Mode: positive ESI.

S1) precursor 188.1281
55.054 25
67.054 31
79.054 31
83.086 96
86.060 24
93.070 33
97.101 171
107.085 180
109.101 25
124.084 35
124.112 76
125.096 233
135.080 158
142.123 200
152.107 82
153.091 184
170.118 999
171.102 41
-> [M+H]+ of C9H17NO3; best candidate, uncertain: 9-amino-9-oxononanoic acid, NC(=O)CCCCCCCC(=O)O. Likely class: Fatty Acyls. RT = 225 s.
Peak assignments: 171.102 C9H15O3+; 170.118 C9H16NO2+; 153.091 C9H13O2+; 152.107 C9H14NO+; 142.123 C8H16NO+; 135.080 C9H11O+; 125.096 C8H13O+; 124.112 C8H14N+; 107.085 C8H11+; 97.101 C7H13+; 83.086 C6H11+
Possible structures for C9H17NO3 [M+H]+ (probability): 9-amino-9-oxononanoic acid, NC(=O)CCCCCCCC(=O)O 53%; 8-amino-7-oxononanoic acid, CC(N)C(=O)CCCCCC(=O)O 7%; 8-amino-2-methyl-8-oxooctanoic acid, CC(CCCCCC(N)=O)C(=O)O 5%; other 35%

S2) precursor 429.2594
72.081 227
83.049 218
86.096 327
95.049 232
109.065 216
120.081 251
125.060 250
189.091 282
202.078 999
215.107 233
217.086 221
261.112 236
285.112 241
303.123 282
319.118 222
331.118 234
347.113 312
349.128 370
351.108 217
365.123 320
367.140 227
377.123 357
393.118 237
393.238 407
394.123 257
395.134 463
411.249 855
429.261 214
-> Likely formula C21H36N2O7 ([M+H]+, ion C21H37N2O7+). A better scan would help confirm this. RT = 226 s.
Peak assignments: 429.261 C21H37N2O7+ precursor; 411.249 C21H35N2O6+; 393.238 C21H33N2O5+; 217.086 C13H13O3+; 215.107 C14H15O2+; 189.091 C12H13O2+; 125.060 C7H9O2+; 120.081 C8H10N+; 109.065 C7H9O+; 95.049 C6H7O+; 86.096 C5H12N+; 83.049 C5H7O+; 72.081 C4H10N+

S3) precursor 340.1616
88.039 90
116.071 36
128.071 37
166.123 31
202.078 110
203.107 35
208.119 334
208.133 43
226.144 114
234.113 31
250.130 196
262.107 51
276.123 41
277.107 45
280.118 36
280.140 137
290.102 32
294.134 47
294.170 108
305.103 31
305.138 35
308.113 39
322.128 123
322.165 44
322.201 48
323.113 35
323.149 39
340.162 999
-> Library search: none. No formula scored well. Neutral losses: C2H4O2 to 280.140, C5H8O4 to 208.119. Small ions: 166.123 C10H16NO+, 128.071 C6H10NO2+, 116.071 C5H10NO2+, 88.039 C3H6NO2+. RT = 230 s

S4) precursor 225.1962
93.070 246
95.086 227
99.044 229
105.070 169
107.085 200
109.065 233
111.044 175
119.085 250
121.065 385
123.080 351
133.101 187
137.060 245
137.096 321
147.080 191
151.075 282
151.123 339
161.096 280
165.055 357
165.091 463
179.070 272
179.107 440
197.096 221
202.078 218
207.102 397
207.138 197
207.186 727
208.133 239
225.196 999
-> Likely formula C13H24N2O ([M+H]+, ion C13H25N2O+). RT = 230 s

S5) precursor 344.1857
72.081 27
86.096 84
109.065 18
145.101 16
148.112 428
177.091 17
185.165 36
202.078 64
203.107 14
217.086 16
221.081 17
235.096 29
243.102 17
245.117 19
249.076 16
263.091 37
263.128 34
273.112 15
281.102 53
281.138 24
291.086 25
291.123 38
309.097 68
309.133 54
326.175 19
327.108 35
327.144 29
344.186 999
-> Best ion formula, uncertain: C20H26NO4+. RT = 231 s.
Peak assignments: 344.186 C20H26NO4+ precursor; 326.175 C20H24NO3+; 263.128 C15H19O4+; 245.117 C15H17O3+; 235.096 C13H15O4+; 221.081 C12H13O4+; 177.091 C11H13O2+; 148.112 C10H14N+; 109.065 C7H9O+; 86.096 C5H12N+; 72.081 C4H10N+

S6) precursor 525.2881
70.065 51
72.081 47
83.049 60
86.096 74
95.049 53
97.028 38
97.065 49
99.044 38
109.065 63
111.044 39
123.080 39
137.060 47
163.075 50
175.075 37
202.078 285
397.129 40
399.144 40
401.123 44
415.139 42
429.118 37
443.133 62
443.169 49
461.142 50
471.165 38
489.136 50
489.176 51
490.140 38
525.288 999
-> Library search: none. No formula scored well. Small ions: 137.060 C8H9O2+, 111.044 C6H7O2+, 109.065 C7H9O+, 99.044 C5H7O2+, 97.065 C6H9O+, 97.028 C5H5O2+, 95.049 C6H7O+, 86.096 C5H12N+, 83.049 C5H7O+, 72.081 C4H10N+, 70.065 C4H8N+. Commonly read as 86.096 (leucine or isoleucine immonium), 70.065 (proline immonium), though other structures fit. RT = 231 s

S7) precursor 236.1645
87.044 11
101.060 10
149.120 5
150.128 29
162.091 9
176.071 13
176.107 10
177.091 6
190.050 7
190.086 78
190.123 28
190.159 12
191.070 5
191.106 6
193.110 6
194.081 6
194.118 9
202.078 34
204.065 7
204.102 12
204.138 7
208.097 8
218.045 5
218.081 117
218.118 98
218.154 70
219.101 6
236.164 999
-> The ion is C14H22NO2+. A better scan would help confirm this. RT = 233 s

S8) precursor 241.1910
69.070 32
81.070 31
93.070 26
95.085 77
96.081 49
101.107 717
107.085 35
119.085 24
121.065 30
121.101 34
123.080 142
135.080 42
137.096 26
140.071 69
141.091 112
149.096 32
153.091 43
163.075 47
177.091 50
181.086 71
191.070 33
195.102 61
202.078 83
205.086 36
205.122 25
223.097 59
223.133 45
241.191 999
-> Likely formula C13H24N2O2 ([M+H]+, ion C13H25N2O2+). RT = 234 s.
Peak assignments: 241.191 C13H25N2O2+ precursor; 153.091 C9H13O2+; 149.096 C10H13O+; 141.091 C8H13O2+; 140.071 C7H10NO2+; 121.065 C8H9O+; 107.085 C8H11+; 101.107 C5H13N2+; 96.081 C6H10N+; 95.085 C7H11+; 81.070 C6H9+; 69.070 C5H9+

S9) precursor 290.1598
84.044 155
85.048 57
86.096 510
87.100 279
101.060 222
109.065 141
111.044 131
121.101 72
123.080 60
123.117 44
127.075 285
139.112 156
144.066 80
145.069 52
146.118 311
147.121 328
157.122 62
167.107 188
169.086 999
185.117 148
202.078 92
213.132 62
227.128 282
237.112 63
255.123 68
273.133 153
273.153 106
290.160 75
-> Best ion formula, uncertain: C13H24NO6+. RT = 235 s.
Peak assignments: 290.160 C13H24NO6+ precursor; 273.133 C13H21O6+; 255.123 C13H19O5+; 237.112 C13H17O4+; 227.128 C12H19O4+; 185.117 C10H17O3+; 169.086 C9H13O3+; 167.107 C10H15O2+; 157.122 C9H17O2+; 146.118 C7H16NO2+; 144.066 C6H10NO3+; 139.112 C9H15O+; 127.075 C7H11O2+; 111.044 C6H7O2+; 109.065 C7H9O+; 101.060 C5H9O2+; 86.096 C5H12N+; 84.044 C4H6NO+

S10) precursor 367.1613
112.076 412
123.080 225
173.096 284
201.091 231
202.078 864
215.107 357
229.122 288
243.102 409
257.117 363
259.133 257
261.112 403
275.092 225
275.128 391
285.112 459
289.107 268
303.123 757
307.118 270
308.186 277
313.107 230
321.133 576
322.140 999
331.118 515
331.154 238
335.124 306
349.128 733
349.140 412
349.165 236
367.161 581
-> Likely metal adduct ion. RT = 235 s

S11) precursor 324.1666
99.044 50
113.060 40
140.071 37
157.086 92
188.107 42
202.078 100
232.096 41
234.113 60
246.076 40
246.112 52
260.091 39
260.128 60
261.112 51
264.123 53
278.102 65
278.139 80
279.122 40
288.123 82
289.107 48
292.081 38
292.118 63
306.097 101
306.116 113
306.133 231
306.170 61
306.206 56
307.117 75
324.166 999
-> Probably not a sample metabolite as such: calcium adduct ion, CaC16H30NOS+. RT = 237 s

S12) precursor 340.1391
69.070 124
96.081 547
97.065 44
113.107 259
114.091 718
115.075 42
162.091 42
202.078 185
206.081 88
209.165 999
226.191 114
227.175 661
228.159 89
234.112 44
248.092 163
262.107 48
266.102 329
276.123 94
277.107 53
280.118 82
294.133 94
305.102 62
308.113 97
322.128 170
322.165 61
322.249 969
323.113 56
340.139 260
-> Best ion formula, uncertain: C16H22NO7+. A better scan would help confirm this. RT = 237 s

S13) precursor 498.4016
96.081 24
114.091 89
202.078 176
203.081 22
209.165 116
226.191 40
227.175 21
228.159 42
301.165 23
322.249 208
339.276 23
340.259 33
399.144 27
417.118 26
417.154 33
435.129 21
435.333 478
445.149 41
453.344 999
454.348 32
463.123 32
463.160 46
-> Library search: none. No formula scored well. Neutral losses: C2H7N to 453.344. Small ions: 114.091 C6H12NO+. RT = 238 s

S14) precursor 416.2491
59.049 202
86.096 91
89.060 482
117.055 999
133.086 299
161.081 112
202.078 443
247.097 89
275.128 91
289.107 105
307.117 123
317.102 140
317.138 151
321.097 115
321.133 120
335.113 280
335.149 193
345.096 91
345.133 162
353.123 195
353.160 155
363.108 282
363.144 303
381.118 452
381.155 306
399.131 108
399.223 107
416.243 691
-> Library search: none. No formula scored well. Neutral losses: NH3 to 399.223. Small ions: 161.081 C7H13O4+, 133.086 C6H13O3+, 117.055 C5H9O3+, 89.060 C4H9O2+, 86.096 C5H12N+, 59.049 C3H7O+. Commonly read as 133.086 (polyethylene glycol unit), 89.060 (polyethylene glycol unit), though other structures fit. RT = 239 s

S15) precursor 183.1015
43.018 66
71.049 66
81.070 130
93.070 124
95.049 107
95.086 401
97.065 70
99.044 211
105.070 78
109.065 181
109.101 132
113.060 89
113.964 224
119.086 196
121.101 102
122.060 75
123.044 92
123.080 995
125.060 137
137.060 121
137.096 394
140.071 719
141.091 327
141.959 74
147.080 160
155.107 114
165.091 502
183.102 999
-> Likely formula C10H14O3 ([M+H]+, ion C10H15O3+). RT = 241 s.
Peak assignments: 183.102 C10H15O3+ precursor; 165.091 C10H13O2+; 155.107 C9H15O2+; 147.080 C10H11O+; 141.091 C8H13O2+; 137.060 C8H9O2+; 125.060 C7H9O2+; 123.044 C7H7O2+; 119.086 C9H11+; 113.060 C6H9O2+; 109.101 C8H13+; 109.065 C7H9O+; 105.070 C8H9+; 99.044 C5H7O2+; 97.065 C6H9O+; 95.086 C7H11+; 95.049 C6H7O+; 93.070 C7H9+; 81.070 C6H9+; 71.049 C4H7O+; 43.018 C2H3O+

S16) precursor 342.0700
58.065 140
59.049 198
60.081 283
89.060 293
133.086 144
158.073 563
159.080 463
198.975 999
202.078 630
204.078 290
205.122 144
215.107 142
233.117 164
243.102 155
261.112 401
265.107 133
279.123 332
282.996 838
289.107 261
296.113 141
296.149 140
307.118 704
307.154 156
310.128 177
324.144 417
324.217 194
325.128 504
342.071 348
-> Best ion formula, uncertain: C15H21BrNO3+. RT = 242 s

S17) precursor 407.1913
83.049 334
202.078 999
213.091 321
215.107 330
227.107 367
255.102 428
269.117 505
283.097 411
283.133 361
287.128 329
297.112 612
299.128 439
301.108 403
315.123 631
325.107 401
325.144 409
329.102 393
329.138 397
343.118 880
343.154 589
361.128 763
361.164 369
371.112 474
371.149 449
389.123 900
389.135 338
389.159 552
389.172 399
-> The ion is C18H31O10+. A better scan would help confirm this. Much of the strong signal is not assigned to this ion. RT = 243 s

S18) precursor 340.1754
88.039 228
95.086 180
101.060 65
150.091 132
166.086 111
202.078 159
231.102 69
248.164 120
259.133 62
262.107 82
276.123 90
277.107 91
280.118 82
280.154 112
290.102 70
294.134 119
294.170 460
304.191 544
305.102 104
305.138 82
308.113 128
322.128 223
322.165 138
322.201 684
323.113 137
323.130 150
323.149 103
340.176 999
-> Likely formula C17H25NO6 ([M+H]+, ion C17H26NO6+). Likely class: Carboxylic acids and derivatives. A better scan would help confirm this. RT = 245 s.
Peak assignments: 340.176 C17H26NO6+ precursor; 323.149 C17H23O6+; 322.165 C17H24NO5+; 305.138 C17H21O5+; 294.170 C16H24NO4+; 294.134 C15H20NO5+; 280.154 C15H22NO4+; 280.118 C14H18NO5+; 277.107 C15H17O5+; 276.123 C15H18NO4+; 262.107 C14H16NO4+; 259.133 C16H19O3+; 248.164 C15H22NO2+; 231.102 C14H15O3+; 166.086 C9H12NO2+; 150.091 C9H12NO+; 101.060 C5H9O2+; 95.086 C7H11+; 88.039 C3H6NO2+

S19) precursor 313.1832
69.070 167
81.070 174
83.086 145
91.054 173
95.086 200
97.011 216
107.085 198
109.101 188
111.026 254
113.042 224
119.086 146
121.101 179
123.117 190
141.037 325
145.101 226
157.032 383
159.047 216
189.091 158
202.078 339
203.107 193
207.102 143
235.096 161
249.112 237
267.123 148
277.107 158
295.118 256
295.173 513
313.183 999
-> Best ion formula, uncertain: C17H29O3S+. A better scan would help confirm this. RT = 246 s.
Peak assignments: 313.183 C17H29O3S+ precursor; 295.173 C17H27O2S+; 207.102 C12H15O3+; 159.047 C7H11O2S+; 157.032 C7H9O2S+; 145.101 C11H13+; 141.037 C7H9OS+; 119.086 C9H11+; 113.042 C6H9S+; 111.026 C6H7S+; 109.101 C8H13+; 107.085 C8H11+; 97.011 C5H5S+; 95.086 C7H11+; 91.054 C7H7+; 83.086 C6H11+; 81.070 C6H9+; 69.070 C5H9+

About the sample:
Source given for the study: environmental samples
Preparation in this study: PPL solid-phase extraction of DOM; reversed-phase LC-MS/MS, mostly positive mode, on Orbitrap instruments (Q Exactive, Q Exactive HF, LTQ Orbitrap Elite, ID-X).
Method: laboratory 19
Material: algae extract 45% in marine DOM
Extract: PPL solid-phase extraction
Study: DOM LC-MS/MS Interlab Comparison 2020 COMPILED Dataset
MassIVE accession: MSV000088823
